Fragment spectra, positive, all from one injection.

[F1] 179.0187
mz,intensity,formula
101.0036,100,C2H6NaOS+ (loss of C2H6OS)
159.0101,17,
119.0187,15,
142.9764,14,
132.0014,10,
88.9947,9,
157.0141,9,
109.9792,8,
140.0106,8,
142.0257,8,
79.0006,7,
158.9851,5,
Result: Ion formula probably C4H12NaO2S2+. This scan alone may not settle the call. Estimated probability 0.60. It comes off at 37 s.

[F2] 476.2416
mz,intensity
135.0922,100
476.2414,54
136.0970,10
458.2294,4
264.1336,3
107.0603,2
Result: Ion formula probably C29H34NO5+. Another ion of the same compound would help confirm this. Some main peaks are unassigned, so the spectrum may be mixed. It comes off at 162 s.

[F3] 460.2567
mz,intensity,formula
195.1022,100,C11H15O3+
149.0986,50,
177.0931,49,C11H13O2+
131.0874,26,C10H11+
213.1118,15,C11H17O4+
135.0790,13,C9H11O+
121.1012,11,C9H13+
81.0721,10,
214.1146,10,
105.0740,8,
153.0650,6,
121.0679,6,
146.8493,6,
93.0682,5,C7H9+
188.9836,4,
253.0157,4,
376.1984,4,C17H30NO8+ (loss of C5H8O)
408.2262,4,
133.0615,4,
125.0626,4,
93.0287,4,
167.1065,4,
214.0214,4,
122.1095,4,
119.0885,3,
131.0665,3,
150.1036,3,
109.0312,3,
Result: Ion formula probably C22H38NO9+. Estimated probability 0.87. It comes off at 169 s.
Possible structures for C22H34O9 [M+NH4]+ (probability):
Asperwelwinate A, C=C(C(=O)O)C(CCCCCCOC(=O)C(CCCCCCO)C(=C)C(=O)O)C(=O)O, p=0.07
Asperwelwinate B, C=C(C(=O)O)C(CCCCCCOC(=O)C(CCCCC(C)O)C(=C)C(=O)O)C(=O)O, p=0.04
something else, p=0.89

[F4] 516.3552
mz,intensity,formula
103.0396,100,C4H7O3+
241.1451,44,C13H21O4+
291.2323,39,C19H31O2+
247.2058,38,C17H27O+
121.0682,32,
516.3532,28,C27H50NO8+ precursor
131.0711,27,C6H11O3+
135.0784,25,
373.1899,21,C18H29O8+
163.1080,17,
499.3277,17,C27H47O8+ (loss of NH3)
242.1461,16,
165.0885,16,
175.1035,15,
179.1056,13,C11H15O2+
119.0867,11,C9H11+
122.0705,11,
303.2262,11,
147.0824,10,C10H11O+
133.0760,10,
221.1482,9,
336.2768,8,C17H38NO5+
327.1794,8,C17H27O6+
275.2378,8,C19H31O+
167.1126,7,
209.1096,6,
373.1571,6,
87.0430,6,C4H7O2+
Result: [M+NH4]+ of C27H46O8; best candidate, uncertain: CCCCCCCCCc1ccc(OCCOCCOCCOCCOCCOCC(=O)O)cc1. Estimated probability 0.59. It comes off at 248 s.
Possible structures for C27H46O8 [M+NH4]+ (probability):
CCCCCCCCCc1ccc(OCCOCCOCCOCCOCCOCC(=O)O)cc1, p=0.59
CCC(C)CCC(CC)c1ccc(OCCOCCOCCOCCOCCOCC(=O)O)cc1, p=0.04
something else, p=0.37

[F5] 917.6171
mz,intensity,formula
163.1126,100,C11H15O+
527.3046,66,C31H43O7+
471.2376,65,
415.1761,46,C23H27O7+
219.1750,38,C15H23O+ (*Cc1cc(C(C)(C)C)c(O)c(C(C)(C)C)c1)
149.0606,26,C9H9O2+
107.0508,23,C7H7O+ hydroxybenzyl
637.3039,21,C36H45O10+
581.2419,18,C32H37O10+
528.2996,17,
731.4141,15,C44H59O9+
563.2227,15,C32H35O9+
693.3608,15,C40H53O10+
472.2403,13,
164.1138,12,
220.1804,9,
83.0505,9,C5H7O+
582.2352,9,
365.1904,8,C27H25O+
416.1772,8,
694.3706,7,
619.3026,7,
583.3527,7,C31H51O10+
675.3643,7,
159.0826,7,
309.1354,6,C16H21O6+
676.3584,5,
323.1858,5,C18H27O5+
Result: Likely CC(C)(C)c1cc(CCC(=O)OCC(CO)(COC(=O)CCc2cc(C(C)(C)C)c(O)c(C(C)(C)C)c2)COC(=O)CCc2cc(C(C)(C)C)c(O)c(C(C)(C)C)c2)cc(C(C)(C)C)c1O (C56H84O10, [M+H]+). Estimated probability 0.72. It comes off at 323 s.
Possible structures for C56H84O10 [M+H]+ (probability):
CC(C)(C)c1cc(CCC(=O)OCC(CO)(COC(=O)CCc2cc(C(C)(C)C)c(O)c(C(C)(C)C)c2)COC(=O)CCc2cc(C(C)(C)C)c(O)c(C(C)(C)C)c2)cc(C(C)(C)C)c1O, p=0.72
something else, p=0.28

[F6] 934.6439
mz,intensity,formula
415.1775,100,C23H27O7+
219.1768,92,C15H23O+ (*Cc1cc(C(C)(C)C)c(O)c(C(C)(C)C)c1)
471.2418,89,C27H35O7+
527.3015,89,C31H43O7+
163.1124,80,C11H15O+
149.0597,50,C9H9O2+
581.2413,36,C32H37O10+
693.3636,29,C40H53O10+
637.2990,28,C36H45O10+
749.4161,27,
675.3503,27,
107.0501,26,C7H7O+ hydroxybenzyl
563.2242,26,
732.4277,19,
639.4172,18,C35H59O10+
164.1137,18,
528.3071,17,
472.2442,15,
619.2883,15,
416.1845,13,C26H26NO4+
583.3576,12,C35H51O7+
220.1791,12,
694.3519,11,C39H52NO10+
639.3189,11,C36H47O10+
496.4746,10,C31H62NO3+
323.1809,9,C25H23+
205.1176,9,
436.3696,9,
Result: Likely CC(C)(C)c1cc(CCC(=O)OCC(CO)(COC(=O)CCc2cc(C(C)(C)C)c(O)c(C(C)(C)C)c2)COC(=O)CCc2cc(C(C)(C)C)c(O)c(C(C)(C)C)c2)cc(C(C)(C)C)c1O (C56H84O10, [M+NH4]+). Estimated probability 0.73. It comes off at 324 s.
Possible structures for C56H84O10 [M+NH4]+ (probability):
CC(C)(C)c1cc(CCC(=O)OCC(CO)(COC(=O)CCc2cc(C(C)(C)C)c(O)c(C(C)(C)C)c2)COC(=O)CCc2cc(C(C)(C)C)c(O)c(C(C)(C)C)c2)cc(C(C)(C)C)c1O, p=0.73
something else, p=0.27

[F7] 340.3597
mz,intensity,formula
340.3584,100,C22H46NO+ precursor
88.0762,19,C4H10NO+
205.0501,2,
256.2607,2,C16H34NO+ (loss of C6H12)
284.3013,2,
Result: Ion C22H46NO+, likely [M+H]+ of C22H45NO; structure open. This scan alone may not settle the call. Estimated probability 0.86. It comes off at 325 s.
Possible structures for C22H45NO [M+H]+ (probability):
N-octadecylbutanamide, CCCCCCCCCCCCCCCCCCNC(=O)CCC, p=0.38
2-methyl-N-octadecylpropanamide, CCCCCCCCCCCCCCCCCCNC(=O)C(C)C, p=0.04
something else, p=0.58

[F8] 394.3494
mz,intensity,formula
394.3495,100,C28H44N+ precursor
134.0972,47,C9H12N+
322.2538,6,C23H32N+ (*C(C)(C)c1ccc(Nc2ccc(C(C)(C)CC(C)(C)C)cc2)cc1)
323.2596,5,
135.1005,3,
252.1763,1,
106.0653,1,
250.1590,1,
Result: Likely DODPA, CC(C)(C)CC(C)(C)c1ccc(Nc2ccc(C(C)(C)CC(C)(C)C)cc2)cc1 (C28H43N, [M+H]+). Class: Benzene and substituted derivatives. Estimated probability 0.70. It comes off at 338 s.
Possible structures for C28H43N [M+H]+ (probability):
DODPA, CC(C)(C)CC(C)(C)c1ccc(Nc2ccc(C(C)(C)CC(C)(C)C)cc2)cc1, p=0.70
CCCCCC(C)(C)c1ccc(Nc2ccc(C(C)(C)CCCCC)cc2)cc1, p=0.12
CCC(C)(C)C(C)(C)c1ccc(Nc2ccc(C(C)(C)C(C)(C)CC)cc2)cc1, p=0.04
something else, p=0.14

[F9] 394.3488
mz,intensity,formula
394.3485,100,C28H44N+ precursor
134.0966,92,C9H12N+
322.2563,13,C23H32N+ (loss of C5H12)
135.1005,12,
323.2661,9,
251.1627,4,
106.0634,3,
324.2684,2,
282.2213,2,
283.2300,2,
134.0589,2,
295.2220,2,
Result: [M+H]+ of C28H43N; best candidate, uncertain: DODPA, CC(C)(C)CC(C)(C)c1ccc(Nc2ccc(C(C)(C)CC(C)(C)C)cc2)cc1. Class: Benzene and substituted derivatives. Estimated probability 0.69. It comes off at 340 s.
Possible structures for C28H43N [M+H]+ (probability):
DODPA, CC(C)(C)CC(C)(C)c1ccc(Nc2ccc(C(C)(C)CC(C)(C)C)cc2)cc1, p=0.69
CCCCCC(C)(C)c1ccc(Nc2ccc(C(C)(C)CCCCC)cc2)cc1, p=0.12
CCC(C)(C)C(C)(C)c1ccc(Nc2ccc(C(C)(C)C(C)(C)CC)cc2)cc1, p=0.04
something else, p=0.15

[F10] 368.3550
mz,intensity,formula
282.3181,100,C19H40N+ (loss of C4H6O2)
326.3447,44,C21H44NO+ (loss of C2H2O)
368.3576,26,
283.3390,7,C20H43+ (loss of C3H3NO2)
144.0949,6,
151.9715,6,
175.8204,6,
322.9756,6,
308.3310,6,C21H42N+ (loss of C2H4O2)
280.2993,5,C19H38N+ (loss of C4H8O2)
312.3284,5,C20H42NO+ (loss of C3H4O)
144.1353,5,
327.3487,5,
282.7072,5,
277.0417,3,
Result: Ion C23H46NO2+, likely [M+H]+ of C23H45NO2; structure open. Estimated probability 0.71. It comes off at 344 s.

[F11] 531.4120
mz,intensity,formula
105.0004,100,C3H5O2S+
345.2024,30,
73.0293,22,C3H5O2+
106.0004,12,
123.0174,9,
72.0177,8,
115.9681,8,
77.0045,6,C2H5OS+
239.1757,6,
205.2005,6,
112.1208,5,
74.0314,5,
83.0867,5,C6H11+
85.0926,5,
368.9092,5,
129.0384,5,C6H9OS+
126.1355,4,
171.0827,4,
106.8734,4,
273.1901,4,
113.1305,3,
248.9319,3,
Result: Ion formula probably C30H59O5S+. Estimated probability 0.76. It comes off at 347 s.
Possible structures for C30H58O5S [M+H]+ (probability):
Didodecyl 3,3'-sulphinylbispropionate, CCCCCCCCCCCCOC(=O)CC[S+]([O-])CCC(=O)OCCCCCCCCCCCC, p=0.19
CCCCCCCCCCCCOC(=O)CCSCCC(=O)OCCCCCCC(O)CCCCC, p=0.04
something else, p=0.77

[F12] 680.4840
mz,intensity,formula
663.4541,100,C42H64O4P+ (loss of NH3)
495.2668,76,C30H40O4P+
439.2057,55,C26H32O4P+
607.3943,42,C38H56O4P+ (loss of C4H11N)
551.3333,39,C34H48O4P+
383.1446,28,C22H24O4P+
327.0784,26,
496.2751,17,
664.4584,15,
608.3917,14,C37H55NO4P+ (loss of C5H12)
552.3403,11,
384.1477,10,
251.0516,10,
147.1185,8,C11H15+
665.4788,7,
440.2104,7,
495.1851,5,
607.3411,5,
307.1107,4,
308.1140,3,
663.3923,3,
363.1721,3,
609.4205,2,
495.0355,2,
Result: Likely Tris(2,4-di-tert-butylphenyl)phosphate, CC(C)(C)c1ccc(OP(=O)(Oc2ccc(C(C)(C)C)cc2C(C)(C)C)Oc2ccc(C(C)(C)C)cc2C(C)(C)C)c(C(C)(C)C)c1 (C42H63O4P, [M+NH4]+). Class: Organic phosphoric acids and derivatives. Estimated probability 0.84. It comes off at 411 s.
Possible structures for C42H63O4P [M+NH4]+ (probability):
Tris(2,4-di-tert-butylphenyl)phosphate, CC(C)(C)c1ccc(OP(=O)(Oc2ccc(C(C)(C)C)cc2C(C)(C)C)Oc2ccc(C(C)(C)C)cc2C(C)(C)C)c(C(C)(C)C)c1, p=0.84
something else, p=0.16

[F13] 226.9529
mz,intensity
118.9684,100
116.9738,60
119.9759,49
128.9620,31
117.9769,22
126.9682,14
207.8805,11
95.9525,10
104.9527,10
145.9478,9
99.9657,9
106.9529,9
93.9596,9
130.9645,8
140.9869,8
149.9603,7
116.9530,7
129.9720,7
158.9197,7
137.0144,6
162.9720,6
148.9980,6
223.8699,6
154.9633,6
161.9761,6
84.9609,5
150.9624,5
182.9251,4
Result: Likely inorganic or metal-containing ion. This scan alone may not settle the call. Estimated probability 0.71. It comes off at 471 s.

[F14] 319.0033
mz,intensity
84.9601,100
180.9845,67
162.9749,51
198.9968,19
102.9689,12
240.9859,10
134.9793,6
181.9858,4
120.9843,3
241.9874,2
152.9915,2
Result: Likely inorganic or metal-containing ion. Estimated probability 0.80. It comes off at 480 s.

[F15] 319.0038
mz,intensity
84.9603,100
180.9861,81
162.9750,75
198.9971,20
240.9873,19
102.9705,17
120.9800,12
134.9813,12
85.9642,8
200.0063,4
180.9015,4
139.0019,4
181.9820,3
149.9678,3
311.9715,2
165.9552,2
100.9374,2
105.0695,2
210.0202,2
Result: Likely inorganic or metal-containing ion. Estimated probability 0.80. It comes off at 482 s.

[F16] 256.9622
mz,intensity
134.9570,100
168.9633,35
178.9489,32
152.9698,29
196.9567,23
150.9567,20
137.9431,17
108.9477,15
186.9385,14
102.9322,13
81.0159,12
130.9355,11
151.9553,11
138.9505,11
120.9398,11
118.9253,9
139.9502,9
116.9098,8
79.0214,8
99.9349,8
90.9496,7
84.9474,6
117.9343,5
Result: Likely inorganic or metal-containing ion. Estimated probability 0.80. It comes off at 482 s.

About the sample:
Acquired on: Maxis II HD Bruker q-TOF
Run details: material: 3,4,8-trihydroxychromen-2-one; run type: standard
Study: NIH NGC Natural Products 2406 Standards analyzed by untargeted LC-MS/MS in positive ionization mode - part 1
